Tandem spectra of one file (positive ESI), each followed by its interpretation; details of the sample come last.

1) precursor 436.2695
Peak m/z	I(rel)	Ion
81.0700	5	C6H9+
83.0854	4	C6H11+
109.1012	57	C8H13+
115.8617	4
127.1116	100	C8H15O+
436.2740	12	C24H38NO6+ precursor
Annotation: Tentative composition C24H38NO6+. This ion alone may not settle the call. Estimated probability 0.60. Elutes at 5.8 min.

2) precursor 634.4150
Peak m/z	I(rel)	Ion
83.0857	49	C6H11+
97.1011	48	C7H13+
107.0857	34	C8H11+
111.0802	30	C7H11O+
125.0961	100
139.0752	31	C8H11O2+
153.0909	22	C9H13O2+
157.0862	37	C8H13O3+
175.0965	19	C8H15O4+
189.1119	21	C9H17O4+
203.1274	25	C10H19O4+
217.1429	36	C11H21O4+
227.1275	34	C12H19O4+
259.1532	20	C13H23O5+
401.2526	48	C21H37O7+
415.2698	27	C22H39O7+
457.2773	39	C24H41O8+
599.3750	20
Annotation: Likely formula C32H56O11 ([M+NH4]+, ion C32H60NO11+). Estimated probability 0.81. Elutes at 6.6 min.

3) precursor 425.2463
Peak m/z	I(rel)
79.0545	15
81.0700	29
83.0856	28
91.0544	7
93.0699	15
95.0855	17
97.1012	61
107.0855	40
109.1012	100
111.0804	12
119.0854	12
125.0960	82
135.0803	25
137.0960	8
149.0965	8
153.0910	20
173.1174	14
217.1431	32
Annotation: Small ions: 173.1174 C9H17O3+, 149.0965 C10H13O+, 137.0960 C9H13O+, 119.0854 C9H11+, 111.0804 C7H11O+, 109.1012 C8H13+, 107.0855 C8H11+, 97.1012 C7H13+, 95.0855 C7H11+, 93.0699 C7H9+, 91.0544 C7H7+, 83.0856 C6H11+, 81.0700 C6H9+, 79.0545 C6H7+. Tentative formulas, best first: C22H37N2O4S+ (score 0.33, explains 100%). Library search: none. Elutes at 5.6 min.

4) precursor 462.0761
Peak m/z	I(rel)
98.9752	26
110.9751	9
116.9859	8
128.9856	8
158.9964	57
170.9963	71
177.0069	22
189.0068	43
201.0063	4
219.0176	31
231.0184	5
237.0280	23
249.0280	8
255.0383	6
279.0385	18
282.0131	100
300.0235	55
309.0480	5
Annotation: Mass differences fit C6H10O5 to 300.0235, C6H12O6 to 282.0131. No formula scored well. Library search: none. Elutes at 0.3 min.

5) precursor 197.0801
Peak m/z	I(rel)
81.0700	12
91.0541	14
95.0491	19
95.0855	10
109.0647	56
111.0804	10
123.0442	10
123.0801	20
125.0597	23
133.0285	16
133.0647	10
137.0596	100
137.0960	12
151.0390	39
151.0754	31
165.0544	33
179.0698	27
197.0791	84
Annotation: Mass differences fit CH4O to 165.0544, CH2O2 to 151.0754, C2H6O to 151.0390, C2H4O2 to 137.0596. Tentative formulas, best first: C10H13O4+ (score 0.89, explains 93%). Top candidate: [M+H]+ of C10H12O4. Under C10H13O4+: assigned ions: 179.0698 C10H11O3+, 165.0544 C9H9O3+, 151.0754 C9H11O2+, 151.0390 C8H7O3+, 137.0596 C8H9O2+, 133.0647 C9H9O+, 133.0285 C8H5O2+, 125.0597 C7H9O2+, 123.0442 C7H7O2+, 111.0804 C7H11O+, 109.0647 C7H9O+, 95.0855 C7H11+, 95.0491 C6H7O+, 91.0541 C7H7+, 81.0700 C6H9+. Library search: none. Elutes at 0.5 min.

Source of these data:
Species named by the depositors: Homo sapiens
Acquired on: Q Exactive
Preparation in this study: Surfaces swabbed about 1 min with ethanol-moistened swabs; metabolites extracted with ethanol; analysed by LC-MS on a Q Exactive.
Material: surface swab
Setting: house
Extract: ethanol
Dataset: Homechem LCMS data
Repository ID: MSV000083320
